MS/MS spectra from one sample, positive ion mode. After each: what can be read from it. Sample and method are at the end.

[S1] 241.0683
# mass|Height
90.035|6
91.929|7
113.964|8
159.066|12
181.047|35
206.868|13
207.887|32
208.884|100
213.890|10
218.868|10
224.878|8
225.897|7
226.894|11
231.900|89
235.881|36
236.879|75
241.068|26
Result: Reads as inorganic or metal-containing ion. Estimated probability 0.80. Retention 8.3 min.

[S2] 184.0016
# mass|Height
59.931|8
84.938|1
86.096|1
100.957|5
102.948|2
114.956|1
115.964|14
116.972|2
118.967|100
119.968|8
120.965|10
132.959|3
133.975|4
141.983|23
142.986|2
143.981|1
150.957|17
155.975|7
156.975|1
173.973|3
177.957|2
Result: Reads as inorganic or metal-containing ion. Estimated probability 0.80. Retention 8.3 min.

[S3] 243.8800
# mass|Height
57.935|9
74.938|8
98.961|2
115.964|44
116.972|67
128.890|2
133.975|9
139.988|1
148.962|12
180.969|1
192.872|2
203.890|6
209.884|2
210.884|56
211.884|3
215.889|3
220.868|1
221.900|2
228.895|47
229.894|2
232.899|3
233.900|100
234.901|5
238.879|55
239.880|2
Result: Reads as inorganic or metal-containing ion. Estimated probability 0.80. Retention 8.3 min.

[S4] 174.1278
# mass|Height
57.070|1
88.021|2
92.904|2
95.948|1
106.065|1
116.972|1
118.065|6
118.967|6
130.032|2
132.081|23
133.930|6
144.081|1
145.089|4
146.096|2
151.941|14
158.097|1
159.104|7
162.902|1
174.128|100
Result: Likely 2,2,4-Trimethyl-1,2-dihydroquinoline, CC1=CC(C)(C)Nc2ccccc21 (C12H15N, [M+H]+). Estimated probability 0.79. Retention 8.4 min.
Structure candidates for C12H15N [M+H]+, most likely first: 2,2,4-Trimethyl-1,2-dihydroquinoline, CC1=CC(C)(C)Nc2ccccc21 79%; other 21%
Peak assignments: 174.128: C12H16N+ (precursor); 159.104: C11H13N+•; 158.097: C11H12N+ loss of CH4; 146.096: C10H12N+ loss of C2H4; 145.089: C10H11N+•; 144.081: C10H10N+ loss of C2H6; 132.081: C9H10N+ loss of C3H6; 118.065: C8H8N+ loss of C4H8; 106.065: C7H8N+ loss of C5H8; 57.070: C4H9+ loss of C8H7N

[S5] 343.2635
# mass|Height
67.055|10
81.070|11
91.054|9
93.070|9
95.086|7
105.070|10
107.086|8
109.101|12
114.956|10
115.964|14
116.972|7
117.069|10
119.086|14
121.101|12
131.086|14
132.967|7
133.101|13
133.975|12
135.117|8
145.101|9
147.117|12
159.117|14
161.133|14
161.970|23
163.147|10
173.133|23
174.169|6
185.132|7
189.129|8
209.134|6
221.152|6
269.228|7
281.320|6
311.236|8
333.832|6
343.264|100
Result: Best ion formula, uncertain: C23H35O2+. Estimated probability 0.53. Retention 8.4 min.
Peak assignments: 343.264: C23H35O2+ (precursor); 311.236: C22H31O+ loss of CH4O; 185.132: C14H17+ loss of C9H18O2; 173.133: C13H17+ loss of C10H18O2; 163.147: C12H19+ loss of C11H16O2; 161.133: C12H17+ loss of C11H18O2; 159.117: C12H15+ loss of C11H20O2; 147.117: C11H15+ loss of C12H20O2; 145.101: C11H13+ loss of C12H22O2; 135.117: C10H15+; 133.101: C10H13+; 131.086: C10H11+; 121.101: C9H13+; 119.086: C9H11+; 117.069: C9H9+; 109.101: C8H13+; 107.086: C8H11+; 105.070: C8H9+; 95.086: C7H11+; 93.070: C7H9+; 91.054: C7H7+; 81.070: C6H9+; 67.055: C5H7+

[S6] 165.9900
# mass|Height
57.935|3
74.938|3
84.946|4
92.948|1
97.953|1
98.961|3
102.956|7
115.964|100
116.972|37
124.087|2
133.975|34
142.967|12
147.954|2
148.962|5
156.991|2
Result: Reads as inorganic or metal-containing ion. Estimated probability 0.80. Retention 8.4 min.

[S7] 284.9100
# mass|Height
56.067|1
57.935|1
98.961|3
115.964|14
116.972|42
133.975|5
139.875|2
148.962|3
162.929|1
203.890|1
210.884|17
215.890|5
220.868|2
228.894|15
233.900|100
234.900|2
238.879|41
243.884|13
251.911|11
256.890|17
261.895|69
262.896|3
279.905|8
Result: Reads as inorganic or metal-containing ion. Estimated probability 0.80. Retention 8.4 min.

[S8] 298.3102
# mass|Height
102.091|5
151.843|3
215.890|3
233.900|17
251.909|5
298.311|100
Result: Best ion formula, uncertain: C19H40NO+. Retention 8.5 min.

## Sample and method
Organism: Mus musculus
Mass spectrometer: Q Exactive
Extract: methanol-water (1:1)
Method: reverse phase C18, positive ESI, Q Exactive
Data set: ABX 3D Mouse Plates 1-16
Repository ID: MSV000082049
